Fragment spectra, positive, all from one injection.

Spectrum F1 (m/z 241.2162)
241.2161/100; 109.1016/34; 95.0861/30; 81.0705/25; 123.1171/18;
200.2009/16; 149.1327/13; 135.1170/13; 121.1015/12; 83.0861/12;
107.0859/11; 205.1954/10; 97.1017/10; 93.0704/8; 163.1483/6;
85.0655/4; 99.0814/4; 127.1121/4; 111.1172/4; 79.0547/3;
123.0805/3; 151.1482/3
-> Ion C15H29O2+, likely [M+H]+ of C15H28O2; structure open. RT 10.3 min.
Annotated peaks: 79.0547 C6H7+ (loss of C9H22O2); 81.0705 C6H9+ (loss of C9H20O2); 83.0861 C6H11+ (loss of C9H18O2); 85.0655 C5H9O+ (loss of C10H20O); 93.0704 C7H9+ (loss of C8H20O2); 95.0861 C7H11+ (loss of C8H18O2); 97.1017 C7H13+ (loss of C8H16O2); 99.0814 C6H11O+ (loss of C9H18O); 107.0859 C8H11+ (loss of C7H18O2); 109.1016 C8H13+ (loss of C7H16O2); 111.1172 C8H15+ (loss of C7H14O2); 121.1015 C9H13+ (loss of C6H16O2); 123.0805 C8H11O+ (loss of C7H18O); 123.1171 C9H15+ (loss of C6H14O2); 127.1121 C8H15O+ (loss of C7H14O); 151.1482 C11H19+ (loss of C4H10O2); 163.1483 C12H19+ (loss of C3H10O2); 205.1954 C15H25+ (loss of 2 H2O); 241.2161 C15H29O2+ precursor

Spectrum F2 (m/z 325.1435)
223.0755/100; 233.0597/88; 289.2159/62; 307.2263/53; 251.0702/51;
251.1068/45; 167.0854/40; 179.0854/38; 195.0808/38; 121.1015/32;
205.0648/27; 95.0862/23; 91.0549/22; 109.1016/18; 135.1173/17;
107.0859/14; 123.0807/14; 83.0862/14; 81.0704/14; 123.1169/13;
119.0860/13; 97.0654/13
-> Ion C20H21O4+, likely [M+H]+ of C20H20O4; structure open. RT 10.3 min.
Annotated peaks: 81.0704 C6H9+; 83.0862 C6H11+; 91.0549 C7H7+; 95.0862 C7H11+; 97.0654 C6H9O+; 107.0859 C8H11+; 109.1016 C8H13+; 119.0860 C9H11+; 121.1015 C9H13+; 123.0807 C8H11O+; 123.1169 C9H15+; 135.1173 C10H15+ (loss of C10H6O4); 167.0854 C13H11+ (loss of C7H10O4); 179.0854 C14H11+ (loss of C6H10O4); 195.0808 C14H11O+ (loss of C6H10O3); 205.0648 C15H9O+ (loss of C5H12O3); 223.0755 C15H11O2+ (loss of C5H10O2); 251.0702 C16H11O3+ (loss of C4H10O); 251.1068 C17H15O2+ (loss of C3H6O2)

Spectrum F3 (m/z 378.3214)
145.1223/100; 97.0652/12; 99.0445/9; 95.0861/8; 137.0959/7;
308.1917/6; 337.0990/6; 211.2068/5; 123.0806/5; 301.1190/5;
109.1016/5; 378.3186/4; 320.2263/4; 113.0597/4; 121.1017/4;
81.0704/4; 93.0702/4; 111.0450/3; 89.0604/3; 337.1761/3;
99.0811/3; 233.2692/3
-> Ion formula probably C20H44NO5+. RT 10.3 min.
Annotated peaks: 95.0861 C7H11+; 97.0652 C6H9O+; 99.0445 C5H7O2+; 109.1016 C8H13+; 123.0806 C8H11O+; 137.0959 C9H13O+; 145.1223 C8H17O2+; 378.3186 C20H44NO5+ precursor

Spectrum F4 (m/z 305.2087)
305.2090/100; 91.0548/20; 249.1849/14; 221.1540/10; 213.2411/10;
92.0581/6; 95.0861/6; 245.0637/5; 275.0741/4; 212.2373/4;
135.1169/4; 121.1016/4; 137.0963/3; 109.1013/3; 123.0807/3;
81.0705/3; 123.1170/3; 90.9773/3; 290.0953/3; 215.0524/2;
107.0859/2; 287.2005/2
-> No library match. Tentative formulas, best first: C17H30NaO3+ (62% of fragment height). Fragments with one fitting formula: 137.0963 C9H13O+, 135.1169 C10H15+, 123.1170 C9H15+, 123.0807 C8H11O+, 121.1016 C9H13+, 109.1013 C8H13+, 107.0859 C8H11+, 95.0861 C7H11+, 91.0548 C7H7+, 81.0705 C6H9+. RT 10.3 min.

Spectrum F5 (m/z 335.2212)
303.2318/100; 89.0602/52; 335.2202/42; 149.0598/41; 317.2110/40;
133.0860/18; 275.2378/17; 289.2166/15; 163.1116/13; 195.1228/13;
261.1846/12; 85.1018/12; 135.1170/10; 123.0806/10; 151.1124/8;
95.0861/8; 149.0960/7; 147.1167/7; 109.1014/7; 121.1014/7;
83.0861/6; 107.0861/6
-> The ion is C20H31O4+. RT 10.4 min.
Annotated peaks: 83.0861 C6H11+; 85.1018 C6H13+; 95.0861 C7H11+; 107.0861 C8H11+; 109.1014 C8H13+; 121.1014 C9H13+; 123.0806 C8H11O+; 135.1170 C10H15+; 147.1167 C11H15+ (loss of C9H16O4); 149.0598 C9H9O2+ (loss of C11H22O2); 149.0960 C10H13O+ (loss of C10H18O3); 151.1124 C10H15O+ (loss of C10H16O3); 163.1116 C11H15O+ (loss of C9H16O3); 261.1846 C17H25O2+ (loss of C3H6O2); 289.2166 C19H29O2+ (loss of CH2O2); 317.2110 C20H29O3+ (loss of H2O); 335.2202 C20H31O4+ precursor

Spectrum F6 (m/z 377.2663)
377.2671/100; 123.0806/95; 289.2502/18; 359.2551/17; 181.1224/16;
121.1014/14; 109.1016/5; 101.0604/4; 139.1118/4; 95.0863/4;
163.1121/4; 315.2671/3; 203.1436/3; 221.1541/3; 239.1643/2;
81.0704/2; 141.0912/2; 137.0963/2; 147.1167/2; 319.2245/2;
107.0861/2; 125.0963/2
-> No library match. Tentative formulas, best first: C21H38NaO4+ (88% of fragment height). Fragments with one fitting formula: 123.0806 C8H11O+, 121.1014 C9H13+. RT 10.4 min.

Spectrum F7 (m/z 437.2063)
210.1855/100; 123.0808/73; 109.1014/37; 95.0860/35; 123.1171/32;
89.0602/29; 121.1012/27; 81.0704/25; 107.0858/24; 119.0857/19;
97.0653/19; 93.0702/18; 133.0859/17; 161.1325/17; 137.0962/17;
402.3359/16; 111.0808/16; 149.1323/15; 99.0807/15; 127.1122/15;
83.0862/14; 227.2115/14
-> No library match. Tentative formulas, best first: C25H29N2O5+ (92% of fragment height). Fragments with one fitting formula: 161.1325 C12H17+, 137.0962 C9H13O+, 133.0859 C6H13O3+, 127.1122 C8H15O+, 123.1171 C9H15+, 123.0808 C8H11O+, 121.1012 C9H13+, 119.0857 C9H11+, 111.0808 C7H11O+, 109.1014 C8H13+, 107.0858 C8H11+, 99.0807 C6H11O+, 97.0653 C6H9O+, 95.0860 C7H11+, 93.0702 C7H9+, 89.0602 C4H9O2+, 83.0862 C6H11+, 81.0704 C6H9+. RT 10.4 min.

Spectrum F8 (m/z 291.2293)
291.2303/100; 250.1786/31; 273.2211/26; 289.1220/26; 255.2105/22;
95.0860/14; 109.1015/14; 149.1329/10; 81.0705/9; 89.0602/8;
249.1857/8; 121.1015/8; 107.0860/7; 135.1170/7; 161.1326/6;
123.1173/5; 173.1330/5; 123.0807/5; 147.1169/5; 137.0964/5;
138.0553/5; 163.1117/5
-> Ion formula probably C17H32NaO2+. Another ion of the same compound would help confirm this. RT 10.6 min.

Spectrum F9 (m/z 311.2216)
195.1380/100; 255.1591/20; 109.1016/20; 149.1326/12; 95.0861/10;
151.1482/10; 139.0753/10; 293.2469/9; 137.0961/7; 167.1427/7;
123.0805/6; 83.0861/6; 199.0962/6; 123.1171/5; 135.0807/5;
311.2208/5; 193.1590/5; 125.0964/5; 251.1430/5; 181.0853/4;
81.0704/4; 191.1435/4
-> Ion C18H31O4+, likely [M+H]+ of C18H30O4; structure open. RT 10.6 min.
Annotated peaks: 81.0704 C6H9+; 83.0861 C6H11+; 95.0861 C7H11+; 109.1016 C8H13+; 123.0805 C8H11O+ (loss of C10H20O3); 123.1171 C9H15+ (loss of C9H16O4); 125.0964 C8H13O+ (loss of C10H18O3); 135.0807 C9H11O+ (loss of C9H20O3); 137.0961 C9H13O+ (loss of C9H18O3); 139.0753 C8H11O2+ (loss of C10H20O2); 149.1326 C11H17+ (loss of C7H14O4); 151.1482 C11H19+ (loss of C7H12O4); 167.1427 C11H19O+ (loss of C7H12O3); 191.1435 C13H19O+ (loss of C5H12O3); 193.1590 C13H21O+ (loss of C5H10O3); 195.1380 C12H19O2+ (loss of C6H12O2); 199.0962 C10H15O4+ (loss of C8H16); 255.1591 C14H23O4+ (loss of C4H8); 311.2208 C18H31O4+ precursor

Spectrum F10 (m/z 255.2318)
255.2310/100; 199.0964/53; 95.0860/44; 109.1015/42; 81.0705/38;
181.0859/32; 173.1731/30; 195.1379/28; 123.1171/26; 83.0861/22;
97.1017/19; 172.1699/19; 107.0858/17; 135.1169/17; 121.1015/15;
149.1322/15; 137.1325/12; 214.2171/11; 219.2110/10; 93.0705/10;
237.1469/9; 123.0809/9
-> The ion is C16H31O2+. RT 10.6 min.
Annotated peaks: 81.0705 C6H9+ (loss of C10H22O2); 83.0861 C6H11+ (loss of C10H20O2); 93.0705 C7H9+ (loss of C9H22O2); 95.0860 C7H11+ (loss of C9H20O2); 97.1017 C7H13+ (loss of C9H18O2); 107.0858 C8H11+ (loss of C8H20O2); 109.1015 C8H13+ (loss of C8H18O2); 121.1015 C9H13+ (loss of C7H18O2); 123.0809 C8H11O+ (loss of C8H20O); 123.1171 C9H15+ (loss of C7H16O2); 135.1169 C10H15+ (loss of C6H16O2); 137.1325 C10H17+ (loss of C6H14O2); 219.2110 C16H27+ (loss of 2 H2O); 255.2310 C16H31O2+ precursor

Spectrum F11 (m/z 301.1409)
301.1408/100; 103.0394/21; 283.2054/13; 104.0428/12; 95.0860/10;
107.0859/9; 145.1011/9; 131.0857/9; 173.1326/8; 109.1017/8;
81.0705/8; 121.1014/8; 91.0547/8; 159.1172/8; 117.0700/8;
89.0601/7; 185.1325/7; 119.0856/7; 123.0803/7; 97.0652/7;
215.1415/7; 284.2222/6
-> Ion formula probably C16H22NaO4+. RT 10.6 min.
Annotated peaks: 81.0705 C6H9+; 91.0547 C7H7+; 95.0860 C7H11+; 97.0652 C6H9O+; 103.0394 C4H7O3+ (loss of C12H15NaO); 107.0859 C8H11+ (loss of C8H11NaO4); 109.1017 C8H13+ (loss of C8H9NaO4); 117.0700 C9H9+ (loss of C7H13NaO4); 119.0856 C9H11+ (loss of C7H11NaO4); 121.1014 C9H13+ (loss of C7H9NaO4); 123.0803 C8H11O+ (loss of C8H11NaO3); 131.0857 C10H11+ (loss of C6H11NaO4); 145.1011 C11H13+ (loss of C5H9NaO4); 159.1172 C12H15+ (loss of C4H7NaO4); 173.1326 C13H17+ (loss of C3H5NaO4); 185.1325 C14H17+ (loss of C2H5NaO4); 215.1415 C13H20NaO+ (loss of C3H2O3); 301.1408 C16H22NaO4+ precursor

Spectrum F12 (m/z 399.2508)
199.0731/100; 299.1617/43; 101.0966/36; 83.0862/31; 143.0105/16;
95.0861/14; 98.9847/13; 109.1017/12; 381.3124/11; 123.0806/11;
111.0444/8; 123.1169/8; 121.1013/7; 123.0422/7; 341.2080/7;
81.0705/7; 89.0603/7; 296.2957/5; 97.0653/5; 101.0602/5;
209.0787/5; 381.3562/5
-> [M+H]+ of C18H39O7P, probably Tri(butoxyethyl)phosphate, CCCCOCCOP(=O)(OCCOCCCC)OCCOCCCC. Class: Organic phosphoric acids and derivatives. RT 10.6 min.
Ranked candidates for C18H39O7P [M+H]+: 0.87 Tri(butoxyethyl)phosphate, CCCCOCCOP(=O)(OCCOCCCC)OCCOCCCC; 0.13 not listed
Annotated peaks: 81.0705 C6H9+; 83.0862 C6H11+; 89.0603 C4H9O2+; 95.0861 C7H11+; 97.0653 C6H9O+; 98.9847 H4O4P+; 101.0602 C5H9O2+; 101.0966 C6H13O+; 109.1017 C8H13+; 111.0444 C6H7O2+; 121.1013 C9H13+; 123.0806 C8H11O+; 123.1169 C9H15+; 143.0105 C2H8O5P+; 199.0731 C6H16O5P+; 299.1617 C12H28O6P+ (loss of C6H12O)

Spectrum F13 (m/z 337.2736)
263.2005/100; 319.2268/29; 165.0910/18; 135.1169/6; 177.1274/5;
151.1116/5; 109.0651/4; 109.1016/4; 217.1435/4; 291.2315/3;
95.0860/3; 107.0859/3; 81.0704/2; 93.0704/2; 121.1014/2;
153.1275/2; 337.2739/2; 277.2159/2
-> Ion formula probably C21H37O3+. RT 10.7 min.
Annotated peaks: 109.0651 C7H9O+; 135.1169 C10H15+; 151.1116 C10H15O+ (loss of C11H22O2); 165.0910 C10H13O2+ (loss of C11H24O); 177.1274 C12H17O+ (loss of C9H20O2); 263.2005 C17H27O2+ (loss of C4H10O); 337.2739 C21H37O3+ precursor

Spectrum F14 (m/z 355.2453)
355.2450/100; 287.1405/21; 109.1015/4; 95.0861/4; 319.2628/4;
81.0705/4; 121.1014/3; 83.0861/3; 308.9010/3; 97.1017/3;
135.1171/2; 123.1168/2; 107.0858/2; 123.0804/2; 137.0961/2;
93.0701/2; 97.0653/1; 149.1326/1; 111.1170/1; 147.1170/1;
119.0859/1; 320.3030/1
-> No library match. Formula: undetermined. Fragments with one fitting formula: 149.1326 C11H17+, 147.1170 C11H15+, 137.0961 C9H13O+, 135.1171 C10H15+, 123.1168 C9H15+, 123.0804 C8H11O+, 121.1014 C9H13+, 119.0859 C9H11+, 111.1170 C8H15+, 109.1015 C8H13+, 107.0858 C8H11+, 97.1017 C7H13+, 97.0653 C6H9O+, 95.0861 C7H11+, 93.0701 C7H9+, 83.0861 C6H11+, 81.0705 C6H9+. RT 10.8 min.

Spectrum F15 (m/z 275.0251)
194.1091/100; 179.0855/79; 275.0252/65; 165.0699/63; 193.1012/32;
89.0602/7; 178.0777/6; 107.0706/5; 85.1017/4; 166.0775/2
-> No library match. Formula: undetermined. RT 10.9 min.

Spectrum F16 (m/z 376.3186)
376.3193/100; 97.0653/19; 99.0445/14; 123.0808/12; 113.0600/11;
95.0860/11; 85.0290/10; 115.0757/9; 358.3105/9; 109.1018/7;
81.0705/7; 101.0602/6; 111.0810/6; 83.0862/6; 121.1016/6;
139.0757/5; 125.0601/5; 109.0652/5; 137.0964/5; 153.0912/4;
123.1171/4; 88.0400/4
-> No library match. Tentative formulas, best first: C22H43NNaO2+ (95% of fragment height). Fragments with one fitting formula: 139.0757 C8H11O2+, 137.0964 C9H13O+, 125.0601 C7H9O2+, 123.1171 C9H15+, 123.0808 C8H11O+, 121.1016 C9H13+, 115.0757 C6H11O2+, 113.0600 C6H9O2+, 111.0810 C7H11O+, 109.1018 C8H13+, 109.0652 C7H9O+, 101.0602 C5H9O2+, 99.0445 C5H7O2+, 97.0653 C6H9O+, 95.0860 C7H11+, 88.0400 C3H6NO2+, 85.0290 C4H5O2+, 83.0862 C6H11+, 81.0705 C6H9+. RT 11.0 min.

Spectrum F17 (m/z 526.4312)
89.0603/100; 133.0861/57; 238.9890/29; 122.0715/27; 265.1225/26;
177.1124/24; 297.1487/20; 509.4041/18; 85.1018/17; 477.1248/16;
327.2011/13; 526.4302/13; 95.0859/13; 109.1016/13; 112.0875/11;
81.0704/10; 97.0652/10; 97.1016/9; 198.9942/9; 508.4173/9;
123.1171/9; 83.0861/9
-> Ion C27H60NO8+, likely [M+NH4]+ of C27H56O8; structure open. Class: Organooxygen compounds. A better scan would help confirm this. RT 11.1 min.
Ranked candidates for C27H56O8 [M+NH4]+: 0.17 CCCCCCCCCCCCCOCCOCCOCCOCCOCCOCCOCCO; 0.09 CCCCCCCCCCCC(C)OCCOCCOCCOCCOCCOCCOCCO (in silico); 0.74 not listed
Annotated peaks: 81.0704 C6H9+; 83.0861 C6H11+; 85.1018 C6H13+; 95.0859 C7H11+; 97.0652 C6H9O+; 97.1016 C7H13+; 109.1016 C8H13+; 123.1171 C9H15+; 327.2011 C14H31O8+ (loss of C13H29N); 526.4302 C27H60NO8+ precursor

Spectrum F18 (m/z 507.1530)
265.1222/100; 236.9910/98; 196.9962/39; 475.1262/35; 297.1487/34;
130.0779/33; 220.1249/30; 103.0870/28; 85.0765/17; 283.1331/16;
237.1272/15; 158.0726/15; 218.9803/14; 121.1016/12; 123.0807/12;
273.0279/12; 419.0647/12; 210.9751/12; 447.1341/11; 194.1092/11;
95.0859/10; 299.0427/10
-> Probably not a sample metabolite as such: calcium adduct ion, CaC15H35N2O12S+. RT 11.2 min.

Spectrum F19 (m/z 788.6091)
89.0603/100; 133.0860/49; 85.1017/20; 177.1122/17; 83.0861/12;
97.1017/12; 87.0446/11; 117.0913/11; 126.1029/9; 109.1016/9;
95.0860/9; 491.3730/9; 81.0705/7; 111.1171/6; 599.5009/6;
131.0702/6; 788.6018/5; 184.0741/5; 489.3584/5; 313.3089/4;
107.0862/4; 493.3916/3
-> [M+NH4]+ of C40H82O13; a weak lead is CCCCCCCCCCCCCCCCOCCOCCOCCOCCOCCOCCOCCOCCOCCOCCOCCOCCO or something close to it. Class: Organooxygen compounds. RT 11.8 min.
Ranked candidates for C40H82O13 [M+NH4]+: 0.38 CCCCCCCCCCCCCCCCOCCOCCOCCOCCOCCOCCOCCOCCOCCOCCOCCOCCO; 0.05 CCCCCCCCC(CCCCCC)COCCOCCOCCOCCOCCOCCOCCOCCOCCOCCOCCOCCO; 0.04 CCCCCCCCCCCCC(CC)COCCOCCOCCOCCOCCOCCOCCOCCOCCOCCOCCOCCO; 0.53 not listed
Annotated peaks: 81.0705 C6H9+; 83.0861 C6H11+; 85.1017 C6H13+; 87.0446 C4H7O2+; 89.0603 C4H9O2+; 95.0860 C7H11+; 97.1017 C7H13+; 109.1016 C8H13+; 111.1171 C8H15+; 117.0913 C6H13O2+; 131.0702 C6H11O3+; 133.0860 C6H13O3+; 177.1122 C8H17O4+; 788.6018 C40H86NO13+ precursor

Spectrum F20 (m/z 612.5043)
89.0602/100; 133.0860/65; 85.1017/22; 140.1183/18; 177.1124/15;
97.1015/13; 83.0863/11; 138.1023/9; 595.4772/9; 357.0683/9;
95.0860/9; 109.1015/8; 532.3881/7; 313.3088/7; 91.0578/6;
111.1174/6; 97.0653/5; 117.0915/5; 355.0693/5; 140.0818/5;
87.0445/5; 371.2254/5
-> [M+NH4]+ of C32H66O9; a weak lead is CCCCCCCCCCCCCCCCOCCOCCOCCOCCOCCOCCOCCOCCO or something close to it. Class: Organooxygen compounds. RT 11.9 min.
Ranked candidates for C32H66O9 [M+NH4]+: 0.50 CCCCCCCCCCCCCCCCOCCOCCOCCOCCOCCOCCOCCOCCO; 0.50 not listed
Annotated peaks: 83.0863 C6H11+; 85.1017 C6H13+; 87.0445 C4H7O2+; 95.0860 C7H11+; 97.0653 C6H9O+; 97.1015 C7H13+; 109.1015 C8H13+; 111.1174 C8H15+; 117.0915 C6H13O2+

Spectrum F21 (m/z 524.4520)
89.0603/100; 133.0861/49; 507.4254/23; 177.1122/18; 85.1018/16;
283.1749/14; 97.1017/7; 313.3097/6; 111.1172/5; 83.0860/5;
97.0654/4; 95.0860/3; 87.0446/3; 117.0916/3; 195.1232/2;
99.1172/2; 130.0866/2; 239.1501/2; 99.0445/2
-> [M+NH4]+ of C28H58O7; a weak lead is CCCCCCCCCCCCCCCCOCCOCCOCCOCCOCCOCCO or something close to it. Class: Organooxygen compounds. RT 11.9 min.
Ranked candidates for C28H58O7 [M+NH4]+: 0.56 CCCCCCCCCCCCCCCCOCCOCCOCCOCCOCCOCCO; 0.44 not listed
Annotated peaks: 83.0860 C6H11+; 85.1018 C6H13+; 97.1017 C7H13+; 111.1172 C8H15+; 283.1749 C12H27O7+; 507.4254 C28H59O7+ (loss of NH3)

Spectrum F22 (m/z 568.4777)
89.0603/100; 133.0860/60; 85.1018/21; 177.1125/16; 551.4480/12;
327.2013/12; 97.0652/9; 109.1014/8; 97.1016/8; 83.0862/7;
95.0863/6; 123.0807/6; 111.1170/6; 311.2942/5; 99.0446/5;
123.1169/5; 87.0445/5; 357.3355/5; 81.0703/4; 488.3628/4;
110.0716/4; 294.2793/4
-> [M+NH4]+ of C30H62O8; a weak lead is CCCCCCCCCCCCCCCCOCCOCCOCCOCCOCCOCCOCCO or something close to it. RT 11.9 min.
Ranked candidates for C30H62O8 [M+NH4]+: 0.67 CCCCCCCCCCCCCCCCOCCOCCOCCOCCOCCOCCOCCO; 0.33 not listed
Annotated peaks: 81.0703 C6H9+; 83.0862 C6H11+; 85.1018 C6H13+; 87.0445 C4H7O2+; 95.0863 C7H11+; 97.0652 C6H9O+; 97.1016 C7H13+; 99.0446 C5H7O2+; 109.1014 C8H13+; 111.1170 C8H15+; 123.0807 C8H11O+; 123.1169 C9H15+; 294.2793 C19H36NO+; 311.2942 C20H39O2+; 327.2013 C14H31O8+

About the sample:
Sample origin: Pseudo-nitzschia pungens
MS platform: Q Exactive
This injection: extract: 20% methanol; method: Q Exactive, positive mode, top5 DDA; material: cell extract
Title: Pseudonitzschia Cell Extracts 191228
Accession: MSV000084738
